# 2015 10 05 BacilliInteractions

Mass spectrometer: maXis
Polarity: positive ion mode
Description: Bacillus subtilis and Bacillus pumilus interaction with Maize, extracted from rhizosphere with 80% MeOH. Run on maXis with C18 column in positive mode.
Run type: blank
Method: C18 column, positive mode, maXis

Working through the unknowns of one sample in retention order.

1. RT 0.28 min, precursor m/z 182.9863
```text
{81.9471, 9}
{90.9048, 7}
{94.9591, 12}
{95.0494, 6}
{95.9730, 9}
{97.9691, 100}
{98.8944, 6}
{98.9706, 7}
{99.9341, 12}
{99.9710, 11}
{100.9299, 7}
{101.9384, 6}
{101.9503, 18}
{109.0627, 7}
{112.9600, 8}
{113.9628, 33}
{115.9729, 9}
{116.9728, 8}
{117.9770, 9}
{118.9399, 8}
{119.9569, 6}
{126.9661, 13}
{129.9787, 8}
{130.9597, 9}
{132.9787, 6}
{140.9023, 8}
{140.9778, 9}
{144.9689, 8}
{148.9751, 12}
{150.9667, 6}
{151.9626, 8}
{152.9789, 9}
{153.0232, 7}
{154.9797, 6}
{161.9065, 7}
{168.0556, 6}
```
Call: Likely inorganic or metal-containing ion. A better scan would help confirm this. (p = 0.78)

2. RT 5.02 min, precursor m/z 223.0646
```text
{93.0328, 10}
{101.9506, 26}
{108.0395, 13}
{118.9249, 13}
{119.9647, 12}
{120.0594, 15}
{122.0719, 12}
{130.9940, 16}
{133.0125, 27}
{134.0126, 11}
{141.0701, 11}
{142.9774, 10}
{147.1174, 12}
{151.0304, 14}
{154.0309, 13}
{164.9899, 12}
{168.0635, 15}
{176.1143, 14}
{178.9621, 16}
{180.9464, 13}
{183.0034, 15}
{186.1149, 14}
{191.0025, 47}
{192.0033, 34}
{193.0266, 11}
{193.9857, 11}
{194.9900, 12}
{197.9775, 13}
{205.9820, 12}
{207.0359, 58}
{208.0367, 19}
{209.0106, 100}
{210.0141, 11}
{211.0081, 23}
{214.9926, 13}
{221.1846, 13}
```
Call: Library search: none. Formula: undetermined. Small ions: 141.0701 C11H9+.

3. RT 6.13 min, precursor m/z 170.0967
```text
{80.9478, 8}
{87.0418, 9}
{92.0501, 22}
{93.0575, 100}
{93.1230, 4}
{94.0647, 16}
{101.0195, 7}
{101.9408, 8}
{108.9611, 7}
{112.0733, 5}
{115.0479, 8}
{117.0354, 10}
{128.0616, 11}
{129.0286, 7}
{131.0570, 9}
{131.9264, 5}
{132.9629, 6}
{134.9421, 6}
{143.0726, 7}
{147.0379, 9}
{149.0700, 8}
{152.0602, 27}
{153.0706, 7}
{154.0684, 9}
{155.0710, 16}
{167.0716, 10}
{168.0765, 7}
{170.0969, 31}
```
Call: The ion is C12H12N+. Class: Benzene and substituted derivatives. A better scan would help confirm this. (p = 0.98).
Assigned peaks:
  170.0969 C12H12N+ (precursor)
  153.0706 C12H9+ loss of NH3
  94.0647 C6H8N+ loss of C6H4
  92.0501 C6H6N+ loss of C6H6

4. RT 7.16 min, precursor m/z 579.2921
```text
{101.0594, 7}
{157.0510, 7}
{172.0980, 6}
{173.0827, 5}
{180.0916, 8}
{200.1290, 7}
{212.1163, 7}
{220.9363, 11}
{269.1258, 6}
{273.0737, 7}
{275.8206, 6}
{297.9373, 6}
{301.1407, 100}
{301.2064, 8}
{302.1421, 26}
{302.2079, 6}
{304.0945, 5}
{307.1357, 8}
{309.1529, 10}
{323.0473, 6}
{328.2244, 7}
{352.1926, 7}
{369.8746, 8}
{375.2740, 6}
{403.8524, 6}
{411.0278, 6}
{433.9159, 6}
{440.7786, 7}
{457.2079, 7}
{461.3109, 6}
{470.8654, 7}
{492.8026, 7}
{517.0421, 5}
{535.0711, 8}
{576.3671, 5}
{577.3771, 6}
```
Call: Tentative composition C32H44NaO8+. (p = 0.55).
Assigned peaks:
  375.2740 C20H39O6+
  309.1529 C13H25O8+
  301.1407 C16H22NaO4+
  273.0737 C13H14NaO5+
  157.0510 C7H9O4+
  101.0594 C5H9O2+

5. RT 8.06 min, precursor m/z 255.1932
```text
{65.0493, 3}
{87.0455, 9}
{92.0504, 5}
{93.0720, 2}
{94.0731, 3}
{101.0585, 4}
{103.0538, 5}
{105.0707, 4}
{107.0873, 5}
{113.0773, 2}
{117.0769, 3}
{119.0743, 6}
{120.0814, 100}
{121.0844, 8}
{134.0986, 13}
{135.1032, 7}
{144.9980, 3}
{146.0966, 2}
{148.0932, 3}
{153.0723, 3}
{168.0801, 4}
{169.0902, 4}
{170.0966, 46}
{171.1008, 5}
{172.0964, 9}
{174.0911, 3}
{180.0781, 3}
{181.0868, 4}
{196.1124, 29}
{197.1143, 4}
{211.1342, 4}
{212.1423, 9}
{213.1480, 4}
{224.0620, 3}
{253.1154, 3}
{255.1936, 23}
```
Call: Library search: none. Formula: undetermined.

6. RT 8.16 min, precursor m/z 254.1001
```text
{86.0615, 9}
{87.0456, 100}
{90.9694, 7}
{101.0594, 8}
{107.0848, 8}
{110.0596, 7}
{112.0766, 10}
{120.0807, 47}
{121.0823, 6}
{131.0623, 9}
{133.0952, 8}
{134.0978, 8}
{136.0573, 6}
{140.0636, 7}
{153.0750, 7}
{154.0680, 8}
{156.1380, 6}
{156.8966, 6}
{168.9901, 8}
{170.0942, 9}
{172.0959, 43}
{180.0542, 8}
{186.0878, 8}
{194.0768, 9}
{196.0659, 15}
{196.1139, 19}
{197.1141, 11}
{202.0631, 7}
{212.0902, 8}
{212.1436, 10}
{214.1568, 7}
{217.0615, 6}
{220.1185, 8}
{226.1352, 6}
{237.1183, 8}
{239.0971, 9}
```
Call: Tentative composition C10H17NNaO5+. Much of the strong signal is not assigned to this ion.

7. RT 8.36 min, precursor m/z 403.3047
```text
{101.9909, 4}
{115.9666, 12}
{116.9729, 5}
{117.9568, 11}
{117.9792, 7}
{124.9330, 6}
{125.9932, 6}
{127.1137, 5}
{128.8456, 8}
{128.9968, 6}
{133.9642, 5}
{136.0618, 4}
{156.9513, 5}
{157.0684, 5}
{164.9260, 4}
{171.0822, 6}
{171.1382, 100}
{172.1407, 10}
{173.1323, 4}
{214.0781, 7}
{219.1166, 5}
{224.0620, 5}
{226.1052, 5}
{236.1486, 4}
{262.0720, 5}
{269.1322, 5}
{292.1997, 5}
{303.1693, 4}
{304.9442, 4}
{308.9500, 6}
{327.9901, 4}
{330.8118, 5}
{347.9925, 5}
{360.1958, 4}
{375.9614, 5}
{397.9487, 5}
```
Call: [M+H]+ of C22H42O6; a weak lead is Triethylene glycol bis(2-ethylhexanoate), CCCCC(CC)C(=O)OCCOCCOCCOC(=O)C(CC)CCCC or something close to it. (p = 0.56).
Possible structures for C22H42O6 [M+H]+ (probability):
  Triethylene glycol bis(2-ethylhexanoate), CCCCC(CC)C(=O)OCCOCCOCCOC(=O)C(CC)CCCC (0.14)
  2-[2-[2-(2-ethylhexanoyloxy)ethoxy]ethoxy]ethyl octanoate, CCCCCCCC(=O)OCCOCCOCCOC(=O)C(CC)CCCC (0.04)
  other (0.82)
Assigned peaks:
  173.1323 C13H17+
  171.1382 C10H19O2+

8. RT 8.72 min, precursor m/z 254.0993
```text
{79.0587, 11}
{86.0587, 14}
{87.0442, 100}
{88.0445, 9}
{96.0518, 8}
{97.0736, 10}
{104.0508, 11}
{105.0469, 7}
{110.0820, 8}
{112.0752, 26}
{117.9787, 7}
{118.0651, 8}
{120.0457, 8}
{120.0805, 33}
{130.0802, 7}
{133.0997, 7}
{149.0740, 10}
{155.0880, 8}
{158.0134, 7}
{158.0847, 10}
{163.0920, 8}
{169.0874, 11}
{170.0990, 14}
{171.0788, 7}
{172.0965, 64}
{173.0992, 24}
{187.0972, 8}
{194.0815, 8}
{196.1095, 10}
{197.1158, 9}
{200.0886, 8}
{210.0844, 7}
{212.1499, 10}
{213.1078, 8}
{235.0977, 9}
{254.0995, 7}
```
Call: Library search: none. Formula: undetermined. Small ions: 118.0651 C8H8N+, 104.0508 C7H6N+, 87.0442 C4H7O2+.

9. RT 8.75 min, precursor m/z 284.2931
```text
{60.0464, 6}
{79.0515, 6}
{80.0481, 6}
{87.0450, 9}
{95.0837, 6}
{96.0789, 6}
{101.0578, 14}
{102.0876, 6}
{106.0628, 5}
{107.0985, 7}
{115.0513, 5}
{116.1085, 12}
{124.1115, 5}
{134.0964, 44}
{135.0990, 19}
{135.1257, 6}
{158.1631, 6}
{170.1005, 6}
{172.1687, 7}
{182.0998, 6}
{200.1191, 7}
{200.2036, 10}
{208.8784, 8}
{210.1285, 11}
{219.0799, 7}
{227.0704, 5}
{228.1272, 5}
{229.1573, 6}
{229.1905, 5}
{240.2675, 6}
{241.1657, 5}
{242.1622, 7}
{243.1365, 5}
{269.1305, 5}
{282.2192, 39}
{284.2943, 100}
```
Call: Tentative composition C18H38NO+. A better scan would help confirm this.

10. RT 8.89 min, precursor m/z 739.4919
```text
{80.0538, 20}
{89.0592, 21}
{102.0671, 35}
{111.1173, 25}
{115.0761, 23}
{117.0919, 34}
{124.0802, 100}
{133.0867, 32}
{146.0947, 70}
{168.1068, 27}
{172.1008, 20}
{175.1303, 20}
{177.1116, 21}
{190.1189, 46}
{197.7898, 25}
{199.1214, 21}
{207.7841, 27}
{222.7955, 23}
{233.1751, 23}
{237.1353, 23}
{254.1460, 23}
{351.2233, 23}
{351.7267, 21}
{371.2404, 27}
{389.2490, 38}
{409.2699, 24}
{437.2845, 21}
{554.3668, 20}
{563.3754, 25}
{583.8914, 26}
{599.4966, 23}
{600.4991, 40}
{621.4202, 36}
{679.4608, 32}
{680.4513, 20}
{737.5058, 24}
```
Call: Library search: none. Formula: undetermined. Small ions: 117.0919 C6H13O2+, 111.1173 C8H15+, 89.0592 C4H9O2+.

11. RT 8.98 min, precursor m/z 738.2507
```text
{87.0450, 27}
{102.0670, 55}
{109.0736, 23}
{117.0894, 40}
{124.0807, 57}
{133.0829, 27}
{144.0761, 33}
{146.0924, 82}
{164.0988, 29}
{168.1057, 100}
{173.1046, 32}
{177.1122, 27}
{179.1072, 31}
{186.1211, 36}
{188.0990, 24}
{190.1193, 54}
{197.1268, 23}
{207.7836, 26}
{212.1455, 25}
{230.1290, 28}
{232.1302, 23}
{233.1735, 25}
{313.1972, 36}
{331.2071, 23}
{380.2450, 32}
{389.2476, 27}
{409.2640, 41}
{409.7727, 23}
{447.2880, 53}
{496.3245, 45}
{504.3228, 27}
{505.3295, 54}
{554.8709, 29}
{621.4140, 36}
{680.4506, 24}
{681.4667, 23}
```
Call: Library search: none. Formula: undetermined. Small ions: 144.0761 C5H10N3O2+, 87.0450 C4H7O2+.

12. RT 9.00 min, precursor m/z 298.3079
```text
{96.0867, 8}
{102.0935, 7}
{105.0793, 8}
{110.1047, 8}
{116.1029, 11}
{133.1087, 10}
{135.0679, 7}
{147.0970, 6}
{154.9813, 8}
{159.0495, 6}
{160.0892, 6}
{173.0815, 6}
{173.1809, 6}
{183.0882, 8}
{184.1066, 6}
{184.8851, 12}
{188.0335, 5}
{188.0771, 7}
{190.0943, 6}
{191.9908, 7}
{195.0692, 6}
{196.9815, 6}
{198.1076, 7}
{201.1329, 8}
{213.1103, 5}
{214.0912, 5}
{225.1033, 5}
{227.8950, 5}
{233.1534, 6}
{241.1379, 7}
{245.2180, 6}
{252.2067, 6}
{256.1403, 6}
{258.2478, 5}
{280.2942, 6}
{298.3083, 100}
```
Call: Tentative composition C19H40NO+. A better scan would help confirm this.

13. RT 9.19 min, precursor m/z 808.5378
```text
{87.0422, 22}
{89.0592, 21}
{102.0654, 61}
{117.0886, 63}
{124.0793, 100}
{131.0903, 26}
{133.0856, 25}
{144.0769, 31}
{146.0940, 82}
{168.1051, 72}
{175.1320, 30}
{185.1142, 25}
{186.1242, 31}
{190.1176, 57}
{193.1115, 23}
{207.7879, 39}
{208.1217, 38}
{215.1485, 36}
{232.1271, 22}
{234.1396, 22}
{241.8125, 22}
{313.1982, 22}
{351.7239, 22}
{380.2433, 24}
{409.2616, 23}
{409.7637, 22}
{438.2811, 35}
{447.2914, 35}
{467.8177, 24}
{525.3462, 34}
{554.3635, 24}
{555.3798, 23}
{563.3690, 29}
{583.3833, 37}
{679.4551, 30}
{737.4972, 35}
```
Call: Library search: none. Formula: undetermined. Small ions: 102.0654 C3H8N3O+, 89.0592 C4H9O2+.

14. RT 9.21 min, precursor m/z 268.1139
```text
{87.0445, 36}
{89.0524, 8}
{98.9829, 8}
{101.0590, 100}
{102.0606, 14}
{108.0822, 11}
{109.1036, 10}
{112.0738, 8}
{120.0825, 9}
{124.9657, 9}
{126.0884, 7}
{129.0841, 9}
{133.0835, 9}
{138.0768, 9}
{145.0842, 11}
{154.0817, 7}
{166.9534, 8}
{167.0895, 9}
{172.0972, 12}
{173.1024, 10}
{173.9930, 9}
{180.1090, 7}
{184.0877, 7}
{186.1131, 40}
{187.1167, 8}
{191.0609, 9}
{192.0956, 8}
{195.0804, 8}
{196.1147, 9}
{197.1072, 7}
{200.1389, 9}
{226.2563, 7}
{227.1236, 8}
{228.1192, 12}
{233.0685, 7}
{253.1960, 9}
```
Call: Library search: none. Formula: undetermined. Small ions: 173.1024 C6H13N4O2+, 108.0822 C7H10N+, 87.0445 C4H7O2+.

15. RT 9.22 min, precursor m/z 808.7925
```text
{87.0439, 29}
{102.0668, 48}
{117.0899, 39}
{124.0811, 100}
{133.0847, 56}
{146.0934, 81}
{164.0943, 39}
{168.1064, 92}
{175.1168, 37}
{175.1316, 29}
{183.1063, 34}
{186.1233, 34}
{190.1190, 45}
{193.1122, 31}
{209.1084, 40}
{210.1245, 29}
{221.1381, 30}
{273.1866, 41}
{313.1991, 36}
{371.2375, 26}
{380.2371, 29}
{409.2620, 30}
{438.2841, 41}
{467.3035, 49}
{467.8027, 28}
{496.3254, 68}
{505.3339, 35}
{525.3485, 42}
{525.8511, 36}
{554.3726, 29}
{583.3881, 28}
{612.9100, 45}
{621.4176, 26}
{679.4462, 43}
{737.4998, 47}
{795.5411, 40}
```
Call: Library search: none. Formula: undetermined. Small ions: 87.0439 C4H7O2+.
